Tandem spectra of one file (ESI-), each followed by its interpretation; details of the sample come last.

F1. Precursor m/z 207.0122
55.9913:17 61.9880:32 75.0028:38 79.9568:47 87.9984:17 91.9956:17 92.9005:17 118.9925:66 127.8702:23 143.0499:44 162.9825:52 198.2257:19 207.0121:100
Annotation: The ion is C10H7O3S-. Much of the strong signal is not assigned to this ion. The spectrum may be mixed. It comes off at 433 s. Energy setting: 35.

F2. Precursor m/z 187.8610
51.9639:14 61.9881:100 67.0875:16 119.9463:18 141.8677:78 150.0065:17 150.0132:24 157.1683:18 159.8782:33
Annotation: Likely inorganic or metal-containing ion. Estimated probability 0.80. It comes off at 433 s. Energy setting: 35.

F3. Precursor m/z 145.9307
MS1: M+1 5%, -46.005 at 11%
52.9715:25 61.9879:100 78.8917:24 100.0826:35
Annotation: Likely inorganic or metal-containing ion. Estimated probability 0.65. It comes off at 434 s. Energy setting: 35.

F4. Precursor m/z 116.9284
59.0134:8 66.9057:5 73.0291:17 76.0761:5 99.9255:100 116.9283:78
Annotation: Unassigned. It comes off at 436 s. Energy setting: 35.

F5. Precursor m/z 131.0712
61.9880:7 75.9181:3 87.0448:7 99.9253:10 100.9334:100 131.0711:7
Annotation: Likely inorganic or metal-containing ion. A better scan would help confirm this. Estimated probability 0.78. The spectrum may be mixed. It comes off at 436 s. Energy setting: 35.

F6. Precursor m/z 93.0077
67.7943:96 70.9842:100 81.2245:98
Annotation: Likely inorganic or metal-containing ion. A better scan would help confirm this. Estimated probability 0.78. It comes off at 436 s. Energy setting: 35.

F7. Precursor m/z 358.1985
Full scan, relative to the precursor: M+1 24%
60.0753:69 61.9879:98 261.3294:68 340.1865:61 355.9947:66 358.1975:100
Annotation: Ion formula probably C16H28N3O6-. A better scan would help confirm this. It comes off at 437 s. Energy setting: 35.

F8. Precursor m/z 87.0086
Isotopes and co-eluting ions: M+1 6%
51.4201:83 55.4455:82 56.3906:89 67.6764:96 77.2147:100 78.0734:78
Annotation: Ion formula probably C3H3O3-. May be an in-source fragment. Much of the strong signal is not assigned to this ion. It comes off at 438 s. Energy setting: 35.

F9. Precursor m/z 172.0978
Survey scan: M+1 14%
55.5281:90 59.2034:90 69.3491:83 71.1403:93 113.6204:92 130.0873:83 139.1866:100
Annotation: The ion is C8H14NO3-. A better scan would help confirm this. Much of the strong signal is not assigned to this ion. It comes off at 438 s. Energy setting: 35.

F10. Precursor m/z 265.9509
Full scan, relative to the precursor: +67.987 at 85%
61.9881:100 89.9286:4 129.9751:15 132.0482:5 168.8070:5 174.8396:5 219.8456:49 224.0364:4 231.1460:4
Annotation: Likely salt cluster ion: C3H3NO9Na3-. Estimated probability 0.97. It comes off at 438 s. Energy setting: 35.

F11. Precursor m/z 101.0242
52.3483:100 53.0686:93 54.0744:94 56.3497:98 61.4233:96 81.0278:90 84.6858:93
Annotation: The ion is C4H5O3-. A better scan would help confirm this. Much of the strong signal is not assigned to this ion. The spectrum may be mixed. It comes off at 438 s. Energy setting: 35.

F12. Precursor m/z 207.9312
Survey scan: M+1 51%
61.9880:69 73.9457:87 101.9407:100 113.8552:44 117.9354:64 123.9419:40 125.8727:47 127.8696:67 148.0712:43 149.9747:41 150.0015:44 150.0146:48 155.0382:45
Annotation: Likely inorganic or metal-containing ion. Estimated probability 0.65. It comes off at 439 s. Energy setting: 35.

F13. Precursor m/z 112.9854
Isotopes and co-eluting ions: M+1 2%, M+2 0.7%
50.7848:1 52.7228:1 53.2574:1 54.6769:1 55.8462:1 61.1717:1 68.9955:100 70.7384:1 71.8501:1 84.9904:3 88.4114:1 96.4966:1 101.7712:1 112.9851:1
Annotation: [M-H]- of C2HF3O2, probably Trifluoroacetic acid, O=C(O)C(F)(F)F. Class: Carboxylic acids and derivatives. Estimated probability 0.81. It comes off at 441 s. Energy setting: 35.
Assigned peaks: m/z 112.9851 precursor; m/z 68.9955 CF3- (CO2 lost)
Candidates for C2HF3O2 [M-H]-, with the chance of each: Trifluoroacetic acid, O=C(O)C(F)(F)F, p=81%; something else, p=19%

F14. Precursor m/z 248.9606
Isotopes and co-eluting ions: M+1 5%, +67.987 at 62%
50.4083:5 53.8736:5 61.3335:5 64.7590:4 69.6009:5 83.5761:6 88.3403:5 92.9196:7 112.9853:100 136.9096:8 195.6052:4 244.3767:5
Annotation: Likely inorganic or metal-containing ion. A better scan would help confirm this. Estimated probability 0.78. It comes off at 441 s. Energy setting: 35.

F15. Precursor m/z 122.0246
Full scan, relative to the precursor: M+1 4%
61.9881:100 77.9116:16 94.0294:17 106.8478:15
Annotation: Ion formula probably C6H4NO2-. A better scan would help confirm this. Much of the strong signal is not assigned to this ion. It comes off at 441 s. Energy setting: 35.

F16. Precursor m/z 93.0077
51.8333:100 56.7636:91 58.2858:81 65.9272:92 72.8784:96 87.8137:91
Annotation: Likely inorganic or metal-containing ion. A better scan would help confirm this. Estimated probability 0.78. It comes off at 441 s. Energy setting: 35.

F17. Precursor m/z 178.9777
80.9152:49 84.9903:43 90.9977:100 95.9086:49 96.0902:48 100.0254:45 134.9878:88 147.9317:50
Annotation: Likely inorganic or metal-containing ion. A better scan would help confirm this. Estimated probability 0.78. It comes off at 442 s. Energy setting: 35.

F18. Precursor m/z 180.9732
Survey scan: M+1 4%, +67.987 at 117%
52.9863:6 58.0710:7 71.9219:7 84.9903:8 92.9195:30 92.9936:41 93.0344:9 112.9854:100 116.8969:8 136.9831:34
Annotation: [M-H+HCOONa]- of C2HF3O2, probably Trifluoroacetic acid, O=C(O)C(F)(F)F. Class: Carboxylic acids and derivatives. This ion alone may not settle the call. Estimated probability 0.75. It comes off at 443 s. Energy setting: 35.
Assigned peaks: m/z 136.9831 C2HF3NaO2- (CO2 lost); m/z 112.9854 C2F3O2- (CHNaO2 lost); m/z 84.9903 CF3O- (C2HNaO3 lost)

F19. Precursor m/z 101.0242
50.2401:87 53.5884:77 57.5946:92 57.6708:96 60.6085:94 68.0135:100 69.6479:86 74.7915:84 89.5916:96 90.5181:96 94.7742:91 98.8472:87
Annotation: The ion is C4H5O3-. A better scan would help confirm this. Much of the strong signal is not assigned to this ion. The spectrum may be mixed. It comes off at 444 s. Energy setting: 35.

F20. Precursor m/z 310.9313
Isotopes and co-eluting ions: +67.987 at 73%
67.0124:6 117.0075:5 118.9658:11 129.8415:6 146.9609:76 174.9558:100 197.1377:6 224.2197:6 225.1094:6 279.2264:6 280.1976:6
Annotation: Likely inorganic or metal-containing ion. Estimated probability 0.80. It comes off at 445 s. Energy setting: 35.

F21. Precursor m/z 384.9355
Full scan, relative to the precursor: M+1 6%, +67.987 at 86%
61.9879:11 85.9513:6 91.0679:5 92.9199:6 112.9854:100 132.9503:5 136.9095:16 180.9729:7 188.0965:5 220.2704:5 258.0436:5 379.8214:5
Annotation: Likely salt cluster ion: C6O6F9Na2-. Estimated probability 0.94. It comes off at 446 s. Energy setting: 35.

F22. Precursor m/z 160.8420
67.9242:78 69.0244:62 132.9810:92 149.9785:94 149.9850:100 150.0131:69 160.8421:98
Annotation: Likely inorganic or metal-containing ion. Estimated probability 0.80. It comes off at 446 s. Energy setting: 35.

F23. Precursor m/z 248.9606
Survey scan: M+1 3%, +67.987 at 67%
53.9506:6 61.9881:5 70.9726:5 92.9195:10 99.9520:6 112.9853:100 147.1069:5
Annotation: Likely inorganic or metal-containing ion. Estimated probability 0.65. It comes off at 446 s. Energy setting: 35.

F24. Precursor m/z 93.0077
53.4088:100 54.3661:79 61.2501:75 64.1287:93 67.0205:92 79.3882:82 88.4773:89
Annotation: Likely inorganic or metal-containing ion. A better scan would help confirm this. Estimated probability 0.78. It comes off at 447 s. Energy setting: 35.

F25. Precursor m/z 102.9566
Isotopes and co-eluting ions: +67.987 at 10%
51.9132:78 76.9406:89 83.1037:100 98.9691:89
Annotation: Likely inorganic or metal-containing ion. Estimated probability 0.65. It comes off at 447 s. Energy setting: 35.

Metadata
Sample origin: Vibrio cholerae
Instrument: Thermo Fusion Orbitrap
Method: rp neg
Material: bacterial cells
Strain: N16961 background
Run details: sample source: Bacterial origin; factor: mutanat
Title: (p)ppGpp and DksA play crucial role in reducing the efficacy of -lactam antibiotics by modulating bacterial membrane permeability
